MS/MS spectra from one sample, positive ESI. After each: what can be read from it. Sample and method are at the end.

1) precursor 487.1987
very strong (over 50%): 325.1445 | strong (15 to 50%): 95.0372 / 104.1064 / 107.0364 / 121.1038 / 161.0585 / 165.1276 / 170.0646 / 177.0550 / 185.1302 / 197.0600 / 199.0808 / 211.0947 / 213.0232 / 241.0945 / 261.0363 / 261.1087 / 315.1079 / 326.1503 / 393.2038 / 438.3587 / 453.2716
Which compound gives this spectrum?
Precursor loses C6H10O5 to 325.1445. Low-mass fragments fit 104.1064 C5H14NO+. Often a marker: 104.1064 (choline); isomers are possible. It comes off at 4.1 min.

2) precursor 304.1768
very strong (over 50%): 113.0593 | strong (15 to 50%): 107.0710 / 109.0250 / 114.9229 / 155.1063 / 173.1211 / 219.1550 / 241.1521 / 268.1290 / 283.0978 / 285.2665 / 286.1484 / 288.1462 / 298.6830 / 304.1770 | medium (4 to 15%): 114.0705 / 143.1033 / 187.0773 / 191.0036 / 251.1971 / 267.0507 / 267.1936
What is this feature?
Composition C14H26NO6+; not identified further. This scan alone may not settle the call. It comes off at 4.6 min.

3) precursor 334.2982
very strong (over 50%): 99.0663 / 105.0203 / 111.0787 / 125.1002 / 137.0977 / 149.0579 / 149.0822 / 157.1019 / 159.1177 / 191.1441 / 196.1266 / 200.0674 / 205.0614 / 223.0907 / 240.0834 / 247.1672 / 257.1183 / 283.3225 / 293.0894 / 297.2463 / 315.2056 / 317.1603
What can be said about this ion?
Ion formula probably C18H40NO4+. This ion alone may not settle the call. Much of the strong signal is not assigned to this ion. It comes off at 4.8 min.

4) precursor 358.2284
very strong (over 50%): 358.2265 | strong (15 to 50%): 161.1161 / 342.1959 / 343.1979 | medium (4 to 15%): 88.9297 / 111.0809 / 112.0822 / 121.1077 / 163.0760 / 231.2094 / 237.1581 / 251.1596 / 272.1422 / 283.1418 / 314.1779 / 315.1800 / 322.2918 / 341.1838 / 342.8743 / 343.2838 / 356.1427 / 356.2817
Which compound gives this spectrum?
[M]+ of C24H28N3, probably CNc1ccc(C(=C2C=CC(=[N+](C)C)C=C2)c2ccc(N(C)C)cc2)cc1. Much of the strong signal is not assigned to this ion. It comes off at 5.0 min.

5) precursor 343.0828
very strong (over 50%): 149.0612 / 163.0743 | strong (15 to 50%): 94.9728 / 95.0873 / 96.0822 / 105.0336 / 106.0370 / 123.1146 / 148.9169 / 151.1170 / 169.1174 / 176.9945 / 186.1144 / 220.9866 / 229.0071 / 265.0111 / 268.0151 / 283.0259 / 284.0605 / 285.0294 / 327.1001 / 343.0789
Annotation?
Low-mass fragments fit 96.0822 C6H10N+, 95.0873 C7H11+. It comes off at 5.4 min.

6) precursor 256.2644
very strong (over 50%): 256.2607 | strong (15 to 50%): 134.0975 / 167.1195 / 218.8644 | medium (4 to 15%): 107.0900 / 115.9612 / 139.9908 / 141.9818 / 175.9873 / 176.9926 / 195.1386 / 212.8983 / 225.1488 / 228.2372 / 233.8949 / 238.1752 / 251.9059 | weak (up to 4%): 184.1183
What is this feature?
Ion formula probably C16H34NO+. This scan alone may not settle the call. Much of the strong signal is not assigned to this ion. It comes off at 7.1 min.

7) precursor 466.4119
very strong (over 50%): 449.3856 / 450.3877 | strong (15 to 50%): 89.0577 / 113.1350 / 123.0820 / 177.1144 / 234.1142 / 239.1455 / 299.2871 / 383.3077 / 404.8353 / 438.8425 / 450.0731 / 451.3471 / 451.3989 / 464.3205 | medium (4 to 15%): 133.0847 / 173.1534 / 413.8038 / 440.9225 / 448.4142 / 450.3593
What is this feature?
Ion formula probably C25H56NO6+. This ion alone may not settle the call. It comes off at 7.7 min.

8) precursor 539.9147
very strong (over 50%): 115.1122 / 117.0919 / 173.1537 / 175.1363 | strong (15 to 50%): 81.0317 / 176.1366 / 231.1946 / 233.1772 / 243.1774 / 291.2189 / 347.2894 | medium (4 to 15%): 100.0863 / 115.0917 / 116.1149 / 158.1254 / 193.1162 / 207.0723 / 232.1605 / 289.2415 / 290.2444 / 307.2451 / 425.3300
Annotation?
No confident match or formula. It comes off at 8.3 min.

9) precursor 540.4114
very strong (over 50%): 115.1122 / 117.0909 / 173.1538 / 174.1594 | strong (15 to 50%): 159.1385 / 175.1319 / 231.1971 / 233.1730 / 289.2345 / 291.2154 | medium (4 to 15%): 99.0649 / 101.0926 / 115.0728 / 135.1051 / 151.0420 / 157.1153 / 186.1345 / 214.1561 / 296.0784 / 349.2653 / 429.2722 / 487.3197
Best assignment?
Low-mass fragments fit 174.1594 C8H20N3O+, 99.0649 C3H7N4+. It comes off at 8.4 min.

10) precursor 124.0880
very strong (over 50%): 124.0871 [C6H10N3+ precursor] | weak (up to 4%): 83.0560 / 107.0586 [C6H7N2+]
Annotation?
C6H10N3+; most likely C6H9N3 as [M+H]+. No structure assigned. It comes off at 8.9 min.
Chance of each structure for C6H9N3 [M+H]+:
2-amino-4,6-dimethylpyrimidine, Cc1cc(C)nc(N)n1: 33%
2,5-dimethylpyrimidin-4-amine, Cc1ncc(C)c(N)n1: 5%
other: 62%

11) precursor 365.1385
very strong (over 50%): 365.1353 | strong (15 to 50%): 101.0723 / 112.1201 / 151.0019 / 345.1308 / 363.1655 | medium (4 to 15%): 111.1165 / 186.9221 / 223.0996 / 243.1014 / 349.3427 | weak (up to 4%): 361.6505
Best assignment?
Precursor loses HF to 345.1308. Low-mass fragments fit 111.1165 C8H15+, 101.0723 C4H9N2O+. It comes off at 8.9 min.

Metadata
Organism: Homo sapiens
Acquired on: maXis
Sample metadata: material: skin swab, lower back; method: reverse phase C18, positive ESI, Maxis Impact II; clinical group: healthy; time: Week 11
Dataset: Lululemon clothes study
Tags: clothes, beauty
MassIVE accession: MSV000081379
